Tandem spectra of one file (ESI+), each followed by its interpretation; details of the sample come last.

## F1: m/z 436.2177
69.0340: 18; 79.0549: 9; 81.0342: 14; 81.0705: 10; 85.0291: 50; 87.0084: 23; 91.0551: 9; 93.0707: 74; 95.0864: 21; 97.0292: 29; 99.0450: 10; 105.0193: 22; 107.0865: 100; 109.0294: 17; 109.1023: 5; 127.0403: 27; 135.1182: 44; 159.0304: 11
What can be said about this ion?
Ion formula C19H34NO10+; adduct and structure open. This ion alone may not settle the call. It comes off at 5.0 min.

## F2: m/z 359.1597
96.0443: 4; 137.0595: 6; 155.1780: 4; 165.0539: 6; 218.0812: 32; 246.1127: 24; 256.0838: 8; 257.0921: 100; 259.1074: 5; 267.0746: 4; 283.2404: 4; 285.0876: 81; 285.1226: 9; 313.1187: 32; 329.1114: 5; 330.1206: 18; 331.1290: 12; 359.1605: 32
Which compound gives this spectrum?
C19H23N2O5+; most likely C19H22N2O5 as [M+H]+. No structure assigned. (p = 0.82). It comes off at 5.1 min.
Possible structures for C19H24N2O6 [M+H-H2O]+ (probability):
  CCOC(=O)C1C(c2ccc(OC)cc2)c2c([nH][nH]c2=O)CC1(O)OCC: 0.12
  none of these: 0.88
Peak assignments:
  m/z 137.0595 C8H9O2+
  m/z 165.0539 C9H9O3+
  m/z 218.0812 C12H12NO3+
  m/z 246.1127 C14H16NO3+
  m/z 257.0921 C14H13N2O3+
  m/z 259.1074 C14H15N2O3+
  m/z 285.0876 C15H13N2O4+
  m/z 285.1226 C16H17N2O3+
  m/z 313.1187 C17H17N2O4+
  m/z 329.1114 C17H17N2O5+
  m/z 330.1206 C17H18N2O5+•
  m/z 331.1290 C17H19N2O5+
  m/z 359.1605 precursor

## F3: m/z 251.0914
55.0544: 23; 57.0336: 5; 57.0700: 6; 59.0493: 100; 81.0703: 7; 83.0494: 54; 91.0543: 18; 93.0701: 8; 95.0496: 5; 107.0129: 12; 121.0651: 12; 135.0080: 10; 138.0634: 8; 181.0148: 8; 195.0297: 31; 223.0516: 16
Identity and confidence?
Best ion formula, uncertain: C13H15O5+. (p = 0.83). It comes off at 5.1 min.
Peak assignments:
  m/z 55.0544 C4H7+
  m/z 57.0336 C3H5O+
  m/z 57.0700 C4H9+
  m/z 59.0493 C3H7O+
  m/z 81.0703 C6H9+
  m/z 83.0494 C5H7O+
  m/z 91.0543 C7H7+
  m/z 93.0701 C7H9+
  m/z 95.0496 C6H7O+
  m/z 121.0651 C8H9O+

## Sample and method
Source: Piper
Acquired on: Orbitrap ID-X
Preparation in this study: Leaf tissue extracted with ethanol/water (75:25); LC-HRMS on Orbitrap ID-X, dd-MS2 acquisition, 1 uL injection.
Material: leaf
Method: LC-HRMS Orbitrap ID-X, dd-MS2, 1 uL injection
Extract: ethanol/water 75:25
Title: Piper Plants LC-HRMS Screening
